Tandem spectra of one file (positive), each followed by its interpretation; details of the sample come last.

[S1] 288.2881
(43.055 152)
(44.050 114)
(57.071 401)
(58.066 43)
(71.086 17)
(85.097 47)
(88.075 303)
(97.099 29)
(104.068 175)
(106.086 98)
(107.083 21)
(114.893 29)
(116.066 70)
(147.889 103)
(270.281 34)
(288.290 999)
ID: Likely formula C17H37NO2 ([M+H]+, ion C17H38NO2+).
Candidates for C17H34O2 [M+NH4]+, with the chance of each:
Methyl hexadecanoate, CCCCCCCCCCCCCCCC(=O)OC (19%)
FA 17:0, CCCCCCCCCCCCCCCCC(=O)O (8%)
something else (73%)
Annotated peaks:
43.055 C3H7+
44.050 C2H6N+
57.071 C4H9+
58.066 C3H8N+
71.086 C5H11+
88.075 C4H10NO+
97.099 C7H13+
106.086 C4H12NO2+
270.281 C17H36NO+
288.290 C17H38NO2+ (precursor)

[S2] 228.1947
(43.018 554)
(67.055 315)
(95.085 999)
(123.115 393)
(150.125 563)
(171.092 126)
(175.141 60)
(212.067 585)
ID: Ion formula probably C13H26NO2+.
Annotated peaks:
43.018 C2H3O+
67.055 C5H7+
95.085 C7H11+
123.115 C9H15+

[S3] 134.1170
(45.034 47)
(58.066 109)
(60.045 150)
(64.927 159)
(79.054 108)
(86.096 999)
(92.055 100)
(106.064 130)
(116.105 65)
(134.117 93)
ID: Likely formula C6H15NO2 ([M+H]+, ion C6H16NO2+).
Annotated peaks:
45.034 C2H5O+
58.066 C3H8N+
60.045 C2H6NO+
86.096 C5H12N+
134.117 C6H16NO2+ (precursor)

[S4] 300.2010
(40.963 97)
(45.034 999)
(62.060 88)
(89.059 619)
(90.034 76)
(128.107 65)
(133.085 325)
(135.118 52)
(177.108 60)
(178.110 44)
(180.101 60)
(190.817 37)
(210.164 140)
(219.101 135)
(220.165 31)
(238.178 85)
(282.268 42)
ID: Likely Hexaethylene glycol, OCCOCCOCCOCCOCCOCCO (C12H26O7, [M+NH4]+).
Candidates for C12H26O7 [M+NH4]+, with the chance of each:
Hexaethylene glycol, OCCOCCOCCOCCOCCOCCO (87%)
something else (13%)
Annotated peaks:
45.034 C2H5O+
89.059 C4H9O2+ from *CCOCCO
133.085 C6H13O3+ from *CCOCCOCCO
135.118 C10H15+

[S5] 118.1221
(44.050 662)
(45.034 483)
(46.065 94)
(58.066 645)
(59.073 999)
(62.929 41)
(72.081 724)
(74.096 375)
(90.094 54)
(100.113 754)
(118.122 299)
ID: Likely N,N-Diethylethanolamine, CCN(CC)CCO (C6H15NO, [M+H]+). Class: Organonitrogen compounds.
Candidates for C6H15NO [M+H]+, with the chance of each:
N,N-Diethylethanolamine, CCN(CC)CCO (80%)
something else (20%)
Annotated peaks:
44.050 C2H6N+
45.034 C2H5O+
46.065 C2H8N+
58.066 C3H8N+
72.081 C4H10N+
74.096 C4H12N+
100.113 C6H14N+
118.122 C6H16NO+ (precursor)

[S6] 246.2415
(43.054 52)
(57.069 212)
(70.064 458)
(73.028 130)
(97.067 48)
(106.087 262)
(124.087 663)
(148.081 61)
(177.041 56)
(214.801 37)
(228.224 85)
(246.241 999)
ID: Likely formula C14H31NO2 ([M+H]+, ion C14H32NO2+).
Candidates, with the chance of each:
2-[decyl(2-hydroxyethyl)amino]ethanol, CCCCCCCCCCN(CCO)CCO as [M+H]+ (17%)
Myristic acid, CCCCCCCCCCCCCC(=O)O as [M+NH4]+ (11%)
something else (72%)
Annotated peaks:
43.054 C3H7+
57.069 C4H9+
70.064 C4H8N+
73.028 C3H5O2+
106.087 C4H12NO2+
246.241 C14H32NO2+ (precursor)

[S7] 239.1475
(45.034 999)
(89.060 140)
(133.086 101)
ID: [M+H]+ of C10H22O6; best candidate, uncertain: pentaethylene glycol, OCCOCCOCCOCCOCCO. Class: Organooxygen compounds.
Candidates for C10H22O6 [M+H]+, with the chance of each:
pentaethylene glycol, OCCOCCOCCOCCOCCO (66%)
something else (34%)
Annotated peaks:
45.034 C2H5O+
89.060 C4H9O2+
133.086 C6H13O3+

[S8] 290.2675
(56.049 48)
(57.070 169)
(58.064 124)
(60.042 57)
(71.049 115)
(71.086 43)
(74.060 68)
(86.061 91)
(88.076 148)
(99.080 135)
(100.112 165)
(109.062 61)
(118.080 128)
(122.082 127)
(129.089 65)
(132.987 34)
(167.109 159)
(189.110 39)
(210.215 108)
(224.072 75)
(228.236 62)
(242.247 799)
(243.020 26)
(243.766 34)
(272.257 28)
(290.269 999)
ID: Ion formula probably C16H36NO3+.
Candidates, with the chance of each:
16-hydroxypalmitic acid, O=C(O)CCCCCCCCCCCCCCCO as [M+NH4]+ (4%)
N,N-bis(2-hydroxyethyl)dodecan-1-amine oxide, CCCCCCCCCCCC[N+]([O-])(CCO)CCO as [M+H]+ (3%)
hydroxyhexadecanoate, CCCCCCCCCCCCCCC(O)C(=O)O as [M+NH4]+ (3%)
something else (90%)
Annotated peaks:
56.049 C3H6N+
57.070 C4H9+
58.064 C3H8N+
71.049 C4H7O+
71.086 C5H11+
74.060 C3H8NO+
86.061 C4H8NO+
88.076 C4H10NO+
99.080 C6H11O+
100.112 C6H14N+
122.082 C4H12NO3+
242.247 C15H32NO+
290.269 C16H36NO3+ (precursor)

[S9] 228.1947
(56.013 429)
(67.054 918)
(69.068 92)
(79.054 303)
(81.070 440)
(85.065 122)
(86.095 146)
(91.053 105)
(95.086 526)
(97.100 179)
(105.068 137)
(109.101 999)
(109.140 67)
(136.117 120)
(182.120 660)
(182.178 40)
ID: Likely formula C13H25NO2 ([M+H]+, ion C13H26NO2+).
Candidates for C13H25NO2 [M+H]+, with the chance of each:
13-aminotridec-8-enoic acid, NCCCCC=CCCCCCCC(=O)O (18%)
something else (82%)
Annotated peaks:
56.013 C2H2NO+
67.054 C5H7+
69.068 C5H9+
79.054 C6H7+
81.070 C6H9+
85.065 C5H9O+
91.053 C7H7+
95.086 C7H11+
97.100 C7H13+
109.101 C8H13+

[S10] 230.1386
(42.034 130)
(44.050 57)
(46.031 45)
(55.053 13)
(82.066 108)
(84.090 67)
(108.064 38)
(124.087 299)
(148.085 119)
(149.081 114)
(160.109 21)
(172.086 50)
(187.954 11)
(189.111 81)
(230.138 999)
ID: Ion formula probably C12H16N5+.
Annotated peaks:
42.034 C2H4N+
44.050 C2H6N+
55.053 C4H7+
82.066 C5H8N+
124.087 C6H10N3+
149.081 C7H9N4+
172.086 C10H10N3+
230.138 C12H16N5+ (precursor)

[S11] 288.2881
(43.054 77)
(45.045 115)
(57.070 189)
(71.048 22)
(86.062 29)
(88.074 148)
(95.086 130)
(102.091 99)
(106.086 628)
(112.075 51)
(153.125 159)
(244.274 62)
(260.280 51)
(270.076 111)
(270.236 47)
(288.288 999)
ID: Ion formula probably C17H38NO2+.
Candidates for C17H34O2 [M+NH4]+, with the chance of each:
Methyl hexadecanoate, CCCCCCCCCCCCCCCC(=O)OC (30%)
FA 17:0, CCCCCCCCCCCCCCCCC(=O)O (9%)
something else (61%)
Annotated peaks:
43.054 C3H7+
57.070 C4H9+
88.074 C4H10NO+
95.086 C7H11+
102.091 C5H12NO+
106.086 C4H12NO2+
288.288 C17H38NO2+ (precursor)

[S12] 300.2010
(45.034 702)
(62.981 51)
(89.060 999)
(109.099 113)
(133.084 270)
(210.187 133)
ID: Likely Hexaethylene glycol, OCCOCCOCCOCCOCCOCCO (C12H26O7, [M+NH4]+).
Candidates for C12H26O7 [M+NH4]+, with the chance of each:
Hexaethylene glycol, OCCOCCOCCOCCOCCOCCO (90%)
something else (10%)
Annotated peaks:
45.034 C2H5O+
89.060 C4H9O2+ from *CCOCCO

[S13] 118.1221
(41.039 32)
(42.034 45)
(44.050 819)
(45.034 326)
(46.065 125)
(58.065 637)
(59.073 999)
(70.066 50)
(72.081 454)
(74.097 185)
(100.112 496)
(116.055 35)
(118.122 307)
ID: Likely N,N-Diethylethanolamine, CCN(CC)CCO (C6H15NO, [M+H]+). Class: Organonitrogen compounds.
Candidates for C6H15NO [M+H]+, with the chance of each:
N,N-Diethylethanolamine, CCN(CC)CCO (80%)
something else (20%)
Annotated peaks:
42.034 C2H4N+
44.050 C2H6N+
45.034 C2H5O+
46.065 C2H8N+
58.065 C3H8N+
70.066 C4H8N+
72.081 C4H10N+
74.097 C4H12N+
100.112 C6H14N+
118.122 C6H16NO+ (precursor)

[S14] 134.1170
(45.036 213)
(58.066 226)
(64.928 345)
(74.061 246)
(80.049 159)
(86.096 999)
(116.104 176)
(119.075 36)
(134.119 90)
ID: Likely formula C6H15NO2 ([M+H]+, ion C6H16NO2+).
Annotated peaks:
58.066 C3H8N+
74.061 C3H8NO+
86.096 C5H12N+
134.119 C6H16NO2+ (precursor)

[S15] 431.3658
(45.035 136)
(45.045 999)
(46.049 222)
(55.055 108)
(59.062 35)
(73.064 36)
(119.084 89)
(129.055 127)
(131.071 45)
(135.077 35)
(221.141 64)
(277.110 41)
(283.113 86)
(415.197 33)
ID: Fragments with one fitting formula: 55.055 C4H7+, 45.035 C2H5O+.

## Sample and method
Organism: Homo sapiens
Instrument: 6545 Q-TOF LC/MS
Data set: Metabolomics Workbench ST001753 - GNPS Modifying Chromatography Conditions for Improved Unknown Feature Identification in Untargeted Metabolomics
